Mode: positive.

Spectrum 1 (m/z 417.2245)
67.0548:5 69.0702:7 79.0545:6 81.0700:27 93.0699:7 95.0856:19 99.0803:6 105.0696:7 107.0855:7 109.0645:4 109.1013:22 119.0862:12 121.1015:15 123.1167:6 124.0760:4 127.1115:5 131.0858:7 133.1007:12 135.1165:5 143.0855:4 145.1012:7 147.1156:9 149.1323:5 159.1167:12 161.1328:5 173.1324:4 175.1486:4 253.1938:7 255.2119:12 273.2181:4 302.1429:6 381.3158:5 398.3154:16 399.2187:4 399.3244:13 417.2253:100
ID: Ion formula probably C22H34NaO6+. (p = 0.70). RT 4.3 min.
Assigned peaks: 417.2253 C22H34NaO6+ precursor | 273.2181 C17H30NaO+ | 255.2119 C19H27+ | 175.1486 C13H19+ | 173.1324 C13H17+ | 161.1328 C12H17+ | 159.1167 C12H15+ | 149.1323 C11H17+ | 145.1012 C11H13+ | 143.0855 C11H11+ | 135.1165 C10H15+ | 133.1007 C10H13+ | 131.0858 C10H11+ | 127.1115 C8H15O+ | 123.1167 C9H15+ | 121.1015 C9H13+ | 119.0862 C9H11+ | 109.1013 C8H13+ | 109.0645 C7H9O+ | 107.0855 C8H11+ | 105.0696 C8H9+ | 99.0803 C6H11O+ | 95.0856 C7H11+ | 93.0699 C7H9+ | 81.0700 C6H9+ | 79.0545 C6H7+ | 69.0702 C5H9+ | 67.0548 C5H7+

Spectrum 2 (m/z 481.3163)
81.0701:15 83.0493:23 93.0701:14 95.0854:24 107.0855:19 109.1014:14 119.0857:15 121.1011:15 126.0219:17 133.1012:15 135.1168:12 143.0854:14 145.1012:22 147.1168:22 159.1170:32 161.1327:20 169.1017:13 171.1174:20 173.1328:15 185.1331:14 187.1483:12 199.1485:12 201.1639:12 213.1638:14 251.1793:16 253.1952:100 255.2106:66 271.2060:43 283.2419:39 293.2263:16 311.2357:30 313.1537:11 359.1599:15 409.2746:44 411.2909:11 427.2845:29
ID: C27H45O7+; most likely C27H44O7 as [M+H]+. No structure assigned. (p = 0.82). RT 4.3 min.
Assigned peaks: 427.2845 C27H39O4+ (3 H2O lost) | 409.2746 C27H37O3+ (H8O4 lost) | 283.2419 C21H31+ | 271.2060 C19H27O+ | 255.2106 C19H27+ | 253.1952 C19H25+ | 251.1793 C19H23+ | 213.1638 C16H21+ | 201.1639 C15H21+ | 199.1485 C15H19+ | 187.1483 C14H19+ | 185.1331 C14H17+ | 173.1328 C13H17+ | 171.1174 C13H15+ | 169.1017 C13H13+ | 161.1327 C12H17+ | 159.1170 C12H15+ | 147.1168 C11H15+ | 145.1012 C11H13+ | 143.0854 C11H11+ | 135.1168 C10H15+ | 133.1012 C10H13+ | 121.1011 C9H13+ | 119.0857 C9H11+ | 109.1014 C8H13+ | 107.0855 C8H11+ | 95.0854 C7H11+ | 93.0701 C7H9+ | 83.0493 C5H7O+ | 81.0701 C6H9+

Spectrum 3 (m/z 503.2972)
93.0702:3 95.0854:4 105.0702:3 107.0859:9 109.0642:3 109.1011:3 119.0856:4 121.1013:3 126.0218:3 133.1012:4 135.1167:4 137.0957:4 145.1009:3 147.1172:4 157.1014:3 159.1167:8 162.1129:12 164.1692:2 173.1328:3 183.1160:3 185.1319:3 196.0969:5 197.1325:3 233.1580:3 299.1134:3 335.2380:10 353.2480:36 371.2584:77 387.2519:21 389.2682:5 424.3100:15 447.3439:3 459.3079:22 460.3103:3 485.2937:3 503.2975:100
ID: C27H44NaO7+; most likely C27H44O7 as [M+Na]+. No structure assigned. (p = 0.78). RT 4.3 min.
Assigned peaks: 503.2975 C27H44NaO7+ precursor | 459.3079 C26H44NaO5+ (CO2 lost) | 371.2584 C24H35O3+ | 353.2480 C24H33O2+ | 335.2380 C24H31O+ | 197.1325 C15H17+ | 185.1319 C14H17+ | 159.1167 C12H15+ | 157.1014 C12H13+ | 147.1172 C11H15+ | 137.0957 C9H13O+ | 135.1167 C10H15+ | 133.1012 C10H13+ | 121.1013 C9H13+ | 119.0856 C9H11+ | 109.0642 C7H9O+ | 107.0859 C8H11+ | 105.0702 C8H9+ | 95.0854 C7H11+
